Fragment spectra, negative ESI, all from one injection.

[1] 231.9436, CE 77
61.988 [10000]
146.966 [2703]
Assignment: Likely inorganic or metal-containing ion. Eluted at 0.9 min.

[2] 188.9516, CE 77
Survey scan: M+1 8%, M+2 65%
144.962 [10000] <C6H3Cl2- (CO2 lost)>
Assignment: Ion C7H3Cl2O2-, likely [M-H]- of C7H4Cl2O2; structure open. A better scan would help confirm this. Eluted at 1.0 min.
Ranked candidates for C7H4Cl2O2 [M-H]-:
- 2,4-Dichlorobenzoic acid, O=C(O)c1ccc(Cl)cc1Cl, p=0.37
- 3,4-dichlorobenzoic acid, O=C(O)c1ccc(Cl)c(Cl)c1, p=0.13
- 2,5-dichlorobenzoic acid, O=C(O)c1cc(Cl)ccc1Cl, p=0.12
- something else, p=0.38

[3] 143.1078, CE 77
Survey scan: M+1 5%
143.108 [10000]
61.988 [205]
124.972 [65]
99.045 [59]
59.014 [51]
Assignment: Composition C8H15O2-; not identified further. Eluted at 1.0 min.

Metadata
Species: Mus musculus
Acquired on: Thermo orbitrap exploris 240
Study design: Differentiated mouse brown adipocytes, control (empty vector) and MBC knockout, were traced with 13C-labelled branched-chain amino acids (Leu, Ile, Val) to follow carbon flux. Cells were collected at 2, 6 and 24 h after switching to the tracer medium, with unlabeled control cells.
Treatment: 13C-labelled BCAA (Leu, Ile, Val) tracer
Genotype: control (empty vector)
Time: 6 h
Material: differentiated brown adipocytes
Sample metadata: chromatography: HILIC; ACQUITY UPLC BEH Amide (100 × 2.1mm, 1.7um)
Title: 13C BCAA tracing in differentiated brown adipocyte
